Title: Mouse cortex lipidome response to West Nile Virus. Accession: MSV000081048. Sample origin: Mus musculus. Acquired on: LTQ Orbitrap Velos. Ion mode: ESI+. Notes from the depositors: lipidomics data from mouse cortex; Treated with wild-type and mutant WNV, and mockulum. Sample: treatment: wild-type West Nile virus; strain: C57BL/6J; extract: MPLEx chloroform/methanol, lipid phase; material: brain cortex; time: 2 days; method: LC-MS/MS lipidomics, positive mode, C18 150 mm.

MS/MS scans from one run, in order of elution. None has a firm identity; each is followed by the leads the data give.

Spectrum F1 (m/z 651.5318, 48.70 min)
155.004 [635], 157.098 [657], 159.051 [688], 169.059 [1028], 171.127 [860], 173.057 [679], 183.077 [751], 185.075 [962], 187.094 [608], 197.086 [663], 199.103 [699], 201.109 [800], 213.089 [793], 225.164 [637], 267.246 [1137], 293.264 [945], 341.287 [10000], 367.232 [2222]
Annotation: Best ion formula, uncertain: C43H71O4+.

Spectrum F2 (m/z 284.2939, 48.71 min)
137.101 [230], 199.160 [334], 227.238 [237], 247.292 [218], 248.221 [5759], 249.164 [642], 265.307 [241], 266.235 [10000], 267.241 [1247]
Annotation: Best ion formula, uncertain: C18H38NO+. A better scan would help confirm this.

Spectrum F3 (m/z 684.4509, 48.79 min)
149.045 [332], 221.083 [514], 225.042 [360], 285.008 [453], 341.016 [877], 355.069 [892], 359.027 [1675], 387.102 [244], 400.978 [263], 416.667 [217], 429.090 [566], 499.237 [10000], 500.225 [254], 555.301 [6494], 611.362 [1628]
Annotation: Reads as siloxane background ion. Estimated probability 0.95.

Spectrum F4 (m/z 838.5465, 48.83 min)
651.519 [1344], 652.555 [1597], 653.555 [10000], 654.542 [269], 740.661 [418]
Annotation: Likely the lipid PS 40:6 (C46H78NO10P, [M+H]+). The selected precursor is its M+2 isotope peak. Estimated probability 0.71.

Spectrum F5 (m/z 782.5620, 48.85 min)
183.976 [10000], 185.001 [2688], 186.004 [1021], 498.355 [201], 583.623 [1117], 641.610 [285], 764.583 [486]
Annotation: Best ion formula, uncertain: C44H81NO8P+. A better scan would help confirm this. Estimated probability 0.67.

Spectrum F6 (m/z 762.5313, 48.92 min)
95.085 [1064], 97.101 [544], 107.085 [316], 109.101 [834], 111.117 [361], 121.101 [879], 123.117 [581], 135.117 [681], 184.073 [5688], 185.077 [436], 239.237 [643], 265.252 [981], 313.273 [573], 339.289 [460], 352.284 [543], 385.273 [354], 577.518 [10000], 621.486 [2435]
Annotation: Low-mass fragments fit 135.117 C10H15+, 123.117 C9H15+, 121.101 C9H13+, 109.101 C8H13+, 97.101 C7H13+, 95.085 C7H11+. No confident formula. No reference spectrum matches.

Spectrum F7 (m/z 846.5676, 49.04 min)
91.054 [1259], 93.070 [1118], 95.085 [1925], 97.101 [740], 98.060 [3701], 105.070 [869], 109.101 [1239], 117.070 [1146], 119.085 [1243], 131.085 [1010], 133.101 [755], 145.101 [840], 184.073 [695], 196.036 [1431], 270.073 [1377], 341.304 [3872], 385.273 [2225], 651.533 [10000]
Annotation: Low-mass fragments fit 145.101 C11H13+, 133.101 C10H13+, 131.085 C10H11+, 119.085 C9H11+, 117.070 C9H9+, 109.101 C8H13+, 105.070 C8H9+, 98.060 C5H8NO+, 97.101 C7H13+, 95.085 C7H11+, 93.070 C7H9+, 91.054 C7H7+. No confident formula. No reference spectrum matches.

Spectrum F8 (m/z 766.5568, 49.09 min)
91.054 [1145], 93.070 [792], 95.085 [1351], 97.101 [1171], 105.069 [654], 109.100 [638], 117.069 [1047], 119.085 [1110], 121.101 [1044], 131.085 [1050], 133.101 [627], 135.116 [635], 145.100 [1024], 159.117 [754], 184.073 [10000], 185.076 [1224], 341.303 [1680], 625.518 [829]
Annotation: Best ion formula, uncertain: C40H81NO10P+. A better scan would help confirm this. Estimated probability 0.64.
Peak formulas, by exact mass: 341.303 = C21H41O3+; 184.073 = C5H15NO4P+; 159.117 = C12H15+; 145.100 = C11H13+; 133.101 = C10H13+; 131.085 = C10H11+; 121.101 = C9H13+; 119.085 = C9H11+; 117.069 = C9H9+; 109.100 = C8H13+; 105.069 = C8H9+; 97.101 = C7H13+; 95.085 = C7H11+; 93.070 = C7H9+; 91.054 = C7H7+

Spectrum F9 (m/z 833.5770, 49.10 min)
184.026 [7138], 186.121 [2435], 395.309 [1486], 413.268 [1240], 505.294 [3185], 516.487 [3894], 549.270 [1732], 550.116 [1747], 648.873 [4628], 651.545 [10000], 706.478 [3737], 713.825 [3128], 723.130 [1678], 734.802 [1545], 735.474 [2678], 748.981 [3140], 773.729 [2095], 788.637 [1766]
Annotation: Tentatively the lipid PE 42:8 (C47H78NO8P, [M+NH4]+). A better scan would help confirm this. Estimated probability 0.66.
Peak formulas, by exact mass: 706.478 = C40H69NO7P+; 549.270 = C28H42N2O7P+; 505.294 = C28H44NO5P+•; 413.268 = C26H37O4+

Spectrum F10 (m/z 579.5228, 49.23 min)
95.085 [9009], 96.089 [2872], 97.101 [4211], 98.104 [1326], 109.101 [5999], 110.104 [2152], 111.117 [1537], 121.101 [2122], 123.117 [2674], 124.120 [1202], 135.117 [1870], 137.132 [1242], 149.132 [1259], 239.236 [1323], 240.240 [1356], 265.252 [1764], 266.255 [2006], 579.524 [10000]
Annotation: Low-mass fragments fit 149.132 C11H17+, 137.132 C10H17+, 135.117 C10H15+, 123.117 C9H15+, 121.101 C9H13+, 111.117 C8H15+, 109.101 C8H13+, 97.101 C7H13+, 95.085 C7H11+. Candidate ion formulas, none certain: C39H67N2O+ (score 0.09, explains 65%). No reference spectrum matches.

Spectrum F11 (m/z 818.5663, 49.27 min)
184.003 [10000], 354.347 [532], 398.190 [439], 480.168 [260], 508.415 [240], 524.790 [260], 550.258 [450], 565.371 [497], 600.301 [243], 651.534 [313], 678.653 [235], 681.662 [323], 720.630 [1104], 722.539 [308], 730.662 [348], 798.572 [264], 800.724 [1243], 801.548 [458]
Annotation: Ion C47H81NO8P+, likely [M+H]+ of C47H80NO8P; structure open. A better scan would help confirm this. Estimated probability 0.75.

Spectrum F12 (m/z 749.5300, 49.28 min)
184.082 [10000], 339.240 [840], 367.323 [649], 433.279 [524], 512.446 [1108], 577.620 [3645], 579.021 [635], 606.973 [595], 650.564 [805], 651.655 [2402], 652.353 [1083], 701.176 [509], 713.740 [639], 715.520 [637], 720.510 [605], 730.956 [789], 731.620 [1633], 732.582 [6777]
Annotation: Best ion formula, uncertain: C40H78O10P+. A better scan would help confirm this. Much of the strong signal is not assigned to this ion.

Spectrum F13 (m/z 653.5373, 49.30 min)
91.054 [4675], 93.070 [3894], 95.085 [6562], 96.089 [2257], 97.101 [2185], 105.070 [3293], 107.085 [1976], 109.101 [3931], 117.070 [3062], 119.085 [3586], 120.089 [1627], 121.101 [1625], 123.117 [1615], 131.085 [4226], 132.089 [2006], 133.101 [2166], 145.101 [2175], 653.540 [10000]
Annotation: Low-mass fragments fit 145.101 C11H13+, 133.101 C10H13+, 131.085 C10H11+, 123.117 C9H15+, 121.101 C9H13+, 119.085 C9H11+, 117.070 C9H9+, 109.101 C8H13+, 107.085 C8H11+, 105.070 C8H9+, 97.101 C7H13+, 95.085 C7H11+, 93.070 C7H9+, 91.054 C7H7+. Commonly read as 91.054 (benzyl or tropylium), though other structures fit. No confident formula. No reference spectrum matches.

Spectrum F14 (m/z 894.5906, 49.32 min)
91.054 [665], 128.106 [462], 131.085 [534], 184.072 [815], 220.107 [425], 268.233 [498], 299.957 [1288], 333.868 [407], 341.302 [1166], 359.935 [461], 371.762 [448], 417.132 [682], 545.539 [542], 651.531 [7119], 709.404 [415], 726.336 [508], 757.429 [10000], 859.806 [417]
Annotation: Low-mass fragments fit 131.085 C10H11+, 91.054 C7H7+. No confident formula. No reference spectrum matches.

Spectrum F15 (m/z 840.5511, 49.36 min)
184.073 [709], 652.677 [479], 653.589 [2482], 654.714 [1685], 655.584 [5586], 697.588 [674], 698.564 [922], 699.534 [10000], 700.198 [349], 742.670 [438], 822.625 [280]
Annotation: Best ion formula, uncertain: C49H79NO8P+. Likely class: Glycerophospholipids. Estimated probability 0.76.
Peak formulas, by exact mass: 699.534 = C47H71O4+; 184.073 = C5H15NO4P+

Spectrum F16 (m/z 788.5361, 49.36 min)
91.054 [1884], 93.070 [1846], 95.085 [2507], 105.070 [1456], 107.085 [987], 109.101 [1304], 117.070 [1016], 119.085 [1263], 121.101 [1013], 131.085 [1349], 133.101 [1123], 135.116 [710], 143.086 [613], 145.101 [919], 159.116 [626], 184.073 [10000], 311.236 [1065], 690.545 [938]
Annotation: Best ion formula, uncertain: C42H79NO10P+. A better scan would help confirm this. Estimated probability 0.76.
Peak formulas, by exact mass: 690.545 = C38H77NO7P+ (loss of C4H2O3); 311.236 = C22H31O+; 184.073 = C5H15NO4P+; 159.116 = C12H15+; 145.101 = C11H13+; 143.086 = C11H11+; 135.116 = C10H15+; 133.101 = C10H13+; 131.085 = C10H11+; 121.101 = C9H13+; 119.085 = C9H11+; 117.070 = C9H9+; 109.101 = C8H13+; 107.085 = C8H11+; 105.070 = C8H9+; 95.085 = C7H11+; 93.070 = C7H9+; 91.054 = C7H7+

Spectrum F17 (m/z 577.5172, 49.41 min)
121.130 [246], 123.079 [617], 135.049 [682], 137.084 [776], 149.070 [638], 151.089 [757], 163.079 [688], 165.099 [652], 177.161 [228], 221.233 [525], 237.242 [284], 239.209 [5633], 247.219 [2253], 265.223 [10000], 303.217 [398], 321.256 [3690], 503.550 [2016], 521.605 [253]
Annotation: Ion formula C37H69O4+; adduct and structure open. A better scan would help confirm this.

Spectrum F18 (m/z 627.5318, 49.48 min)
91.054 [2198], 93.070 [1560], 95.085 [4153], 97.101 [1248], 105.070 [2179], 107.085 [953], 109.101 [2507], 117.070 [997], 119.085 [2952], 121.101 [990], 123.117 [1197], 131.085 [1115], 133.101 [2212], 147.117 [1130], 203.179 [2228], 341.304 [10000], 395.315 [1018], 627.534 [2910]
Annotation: Best ion formula, uncertain: C41H71O4+.
Peak formulas, by exact mass: 627.534 = precursor; 395.315 = C24H43O4+; 341.304 = C21H41O3+; 203.179 = C15H23+; 147.117 = C11H15+; 133.101 = C10H13+; 131.085 = C10H11+; 123.117 = C9H15+; 121.101 = C9H13+; 119.085 = C9H11+; 117.070 = C9H9+; 109.101 = C8H13+; 107.085 = C8H11+; 105.070 = C8H9+; 97.101 = C7H13+; 95.085 = C7H11+; 93.070 = C7H9+; 91.054 = C7H7+

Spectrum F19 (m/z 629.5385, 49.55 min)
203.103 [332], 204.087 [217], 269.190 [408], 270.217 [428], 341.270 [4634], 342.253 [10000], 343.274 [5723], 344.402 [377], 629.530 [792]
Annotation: Best ion formula, uncertain: C41H71O4+. The selected precursor is its M+2 isotope peak.

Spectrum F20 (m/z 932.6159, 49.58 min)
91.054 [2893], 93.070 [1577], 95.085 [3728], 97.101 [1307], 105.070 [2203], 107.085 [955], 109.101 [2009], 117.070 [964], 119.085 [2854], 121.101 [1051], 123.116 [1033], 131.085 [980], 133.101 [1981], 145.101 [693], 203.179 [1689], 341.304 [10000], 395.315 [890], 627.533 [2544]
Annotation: Low-mass fragments fit 145.101 C11H13+, 133.101 C10H13+, 131.085 C10H11+, 123.116 C9H15+, 121.101 C9H13+, 119.085 C9H11+, 117.070 C9H9+, 109.101 C8H13+, 107.085 C8H11+, 105.070 C8H9+, 97.101 C7H13+, 95.085 C7H11+, 93.070 C7H9+, 91.054 C7H7+. Commonly read as 91.054 (benzyl or tropylium), though other structures fit. No confident formula. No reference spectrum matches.

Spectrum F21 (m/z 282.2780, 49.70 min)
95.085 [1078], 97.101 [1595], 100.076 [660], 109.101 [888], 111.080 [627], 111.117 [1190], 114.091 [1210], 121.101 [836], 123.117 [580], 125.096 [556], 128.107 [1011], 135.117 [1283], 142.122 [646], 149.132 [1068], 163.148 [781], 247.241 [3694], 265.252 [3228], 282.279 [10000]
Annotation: Tentatively the lipid FA 18:1 amide (C18H35NO, [M+H]+). Estimated probability 0.53.
Peak formulas, by exact mass: 282.279 = precursor; 265.252 = C18H33O+ (loss of NH3); 247.241 = C18H31+ (loss of H2O + NH3); 149.132 = C11H17+; 142.122 = C8H16NO+; 135.117 = C10H15+; 128.107 = C7H14NO+; 125.096 = C8H13O+; 123.117 = C9H15+; 121.101 = C9H13+; 114.091 = C6H12NO+; 111.117 = C8H15+; 111.080 = C7H11O+; 109.101 = C8H13+; 100.076 = C5H10NO+; 97.101 = C7H13+; 95.085 = C7H11+

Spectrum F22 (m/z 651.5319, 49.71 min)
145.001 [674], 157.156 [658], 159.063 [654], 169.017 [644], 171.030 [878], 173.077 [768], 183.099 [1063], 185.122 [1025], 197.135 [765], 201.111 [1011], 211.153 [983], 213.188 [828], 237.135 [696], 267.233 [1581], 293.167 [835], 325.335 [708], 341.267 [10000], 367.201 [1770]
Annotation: Ion C43H71O4+, likely [M+H-H2O]+ of C43H72O5; structure open. Likely class: Glycerolipids. A better scan would help confirm this. Estimated probability 0.88.
Peak formulas, by exact mass: 341.267 = C20H37O4+; 201.111 = C10H17O4+

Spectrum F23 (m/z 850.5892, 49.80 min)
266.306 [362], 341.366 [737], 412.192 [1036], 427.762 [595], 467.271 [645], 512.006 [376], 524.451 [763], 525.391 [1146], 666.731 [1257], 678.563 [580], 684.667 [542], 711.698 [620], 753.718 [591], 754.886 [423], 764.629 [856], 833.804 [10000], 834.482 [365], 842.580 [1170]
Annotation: Best ion formula, uncertain: C48H85NO9P+. A better scan would help confirm this. Much of the strong signal is not assigned to this ion.

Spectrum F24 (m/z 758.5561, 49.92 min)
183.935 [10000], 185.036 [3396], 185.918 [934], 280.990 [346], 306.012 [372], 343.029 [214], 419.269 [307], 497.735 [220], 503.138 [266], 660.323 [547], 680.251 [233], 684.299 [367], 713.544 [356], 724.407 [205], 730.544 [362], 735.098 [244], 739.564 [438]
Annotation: Best ion formula, uncertain: C42H79NO8P+. The selected precursor is its M+2 isotope peak.

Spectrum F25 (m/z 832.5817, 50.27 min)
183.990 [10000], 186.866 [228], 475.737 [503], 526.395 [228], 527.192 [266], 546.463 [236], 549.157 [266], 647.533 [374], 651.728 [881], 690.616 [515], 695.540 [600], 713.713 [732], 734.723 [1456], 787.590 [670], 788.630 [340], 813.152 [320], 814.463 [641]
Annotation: Ion formula C48H83NO8P+; adduct and structure open. A better scan would help confirm this.
